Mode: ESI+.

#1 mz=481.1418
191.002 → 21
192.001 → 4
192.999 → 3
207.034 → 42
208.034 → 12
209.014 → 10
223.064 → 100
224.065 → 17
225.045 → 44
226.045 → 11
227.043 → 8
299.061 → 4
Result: Likely siloxane background ion. Confidence 0.95. Retention 3.5 min.

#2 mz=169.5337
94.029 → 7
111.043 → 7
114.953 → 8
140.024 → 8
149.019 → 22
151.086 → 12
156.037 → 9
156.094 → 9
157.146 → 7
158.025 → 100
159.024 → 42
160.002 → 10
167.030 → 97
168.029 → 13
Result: Unknown. Retention 3.6 min.

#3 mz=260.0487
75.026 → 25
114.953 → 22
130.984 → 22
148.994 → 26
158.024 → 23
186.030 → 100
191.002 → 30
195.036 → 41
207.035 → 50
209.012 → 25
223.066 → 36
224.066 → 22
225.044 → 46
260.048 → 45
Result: Likely metal adduct ion. Confidence 0.54. Retention 3.6 min.

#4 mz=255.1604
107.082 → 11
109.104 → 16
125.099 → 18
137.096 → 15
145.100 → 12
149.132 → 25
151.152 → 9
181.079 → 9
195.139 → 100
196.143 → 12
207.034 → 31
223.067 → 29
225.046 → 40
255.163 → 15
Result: Ion formula probably C14H23O4+. Retention 3.6 min.

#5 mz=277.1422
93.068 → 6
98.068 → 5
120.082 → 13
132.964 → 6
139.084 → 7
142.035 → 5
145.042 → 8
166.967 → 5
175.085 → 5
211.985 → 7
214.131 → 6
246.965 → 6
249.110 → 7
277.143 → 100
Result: Losses from the precursor: C2H4 to 249.110. Retention 3.6 min.

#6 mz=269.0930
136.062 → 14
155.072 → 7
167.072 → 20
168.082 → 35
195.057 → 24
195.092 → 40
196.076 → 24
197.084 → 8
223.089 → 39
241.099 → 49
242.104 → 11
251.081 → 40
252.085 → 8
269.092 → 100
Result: Ion C15H13N2O3+, likely [M+H]+ of C15H12N2O3; structure open. Retention 3.6 min.

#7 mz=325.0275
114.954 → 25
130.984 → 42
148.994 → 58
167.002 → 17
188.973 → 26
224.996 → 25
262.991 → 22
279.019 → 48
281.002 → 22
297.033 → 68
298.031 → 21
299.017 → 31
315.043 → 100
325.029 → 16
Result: Probably not a sample metabolite as such: calcium adduct ion, CaC9H17O8S+. Confidence 0.61. Retention 3.6 min.

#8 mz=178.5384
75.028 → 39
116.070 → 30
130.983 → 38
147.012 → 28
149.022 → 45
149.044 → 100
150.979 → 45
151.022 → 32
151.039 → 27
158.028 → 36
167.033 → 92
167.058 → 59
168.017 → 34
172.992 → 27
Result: Unknown. Retention 3.6 min.

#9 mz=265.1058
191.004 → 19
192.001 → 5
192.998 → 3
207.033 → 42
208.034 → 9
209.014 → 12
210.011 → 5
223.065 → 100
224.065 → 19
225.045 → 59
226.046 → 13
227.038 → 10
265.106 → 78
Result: Likely siloxane background ion. Confidence 0.95. Retention 3.6 min.

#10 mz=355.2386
96.082 → 11 = C6H10N+
98.060 → 25 = C5H8NO+
112.076 → 11 = C6H10NO+
124.077 → 100 = C7H10NO+
129.070 → 29 = C10H9+
130.072 → 9
131.084 → 13
157.101 → 15 = C12H13+ loss of C10H18N2O2
159.118 → 76 = C12H15+ loss of C10H16N2O2
160.123 → 12
185.134 → 77 = C14H17+ loss of C8H14N2O2
209.130 → 37 = C11H17N2O2+ loss of C11H14
270.186 → 35 = C18H24NO+ loss of C4H7NO
355.240 → 33 = precursor
Result: Ion formula probably C22H31N2O2+. Confidence 0.77. Retention 3.6 min.

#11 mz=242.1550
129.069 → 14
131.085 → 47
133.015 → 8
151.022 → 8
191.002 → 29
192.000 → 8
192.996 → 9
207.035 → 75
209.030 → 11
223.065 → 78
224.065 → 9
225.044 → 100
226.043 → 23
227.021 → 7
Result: Composition C16H20NO+; not identified further. Some main peaks are unassigned, so the spectrum may be mixed. Retention 3.6 min.

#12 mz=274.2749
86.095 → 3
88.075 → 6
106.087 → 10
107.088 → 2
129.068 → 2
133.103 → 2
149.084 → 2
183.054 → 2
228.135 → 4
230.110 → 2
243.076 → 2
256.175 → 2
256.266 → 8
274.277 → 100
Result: By mass alone: 106.087 C4H12NO2+, 88.075 C4H10NO+. Retention 3.6 min.

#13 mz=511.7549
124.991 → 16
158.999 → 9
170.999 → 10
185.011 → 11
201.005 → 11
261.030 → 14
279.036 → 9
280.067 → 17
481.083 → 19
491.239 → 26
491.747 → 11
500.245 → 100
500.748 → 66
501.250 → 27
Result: Losses from the precursor: HF to 491.747. Retention 3.7 min.

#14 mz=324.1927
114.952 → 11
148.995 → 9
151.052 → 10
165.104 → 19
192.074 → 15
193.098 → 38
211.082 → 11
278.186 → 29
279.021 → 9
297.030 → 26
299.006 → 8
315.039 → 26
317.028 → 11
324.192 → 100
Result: Ion formula probably C16H26N3O4+. Retention 3.7 min.

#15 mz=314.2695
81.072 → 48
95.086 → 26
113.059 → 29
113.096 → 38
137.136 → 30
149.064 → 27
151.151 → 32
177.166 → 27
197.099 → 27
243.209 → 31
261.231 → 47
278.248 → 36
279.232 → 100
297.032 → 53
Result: Composition C18H36NO3+; not identified further. Some main peaks are unassigned, so the spectrum may be mixed. Retention 3.7 min.

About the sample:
Organism: Eggerthella lenta
Mass spectrometer: maXis
Preparation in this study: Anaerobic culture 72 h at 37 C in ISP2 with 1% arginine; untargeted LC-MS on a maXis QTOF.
Strain: 326I6NA
Medium: ISP2 with 1% arginine
Setting: anaerobic, 37 C
Time: 72 h
Method: maXis
Study: UCSF E lenta cultures of 30 isolates
Repository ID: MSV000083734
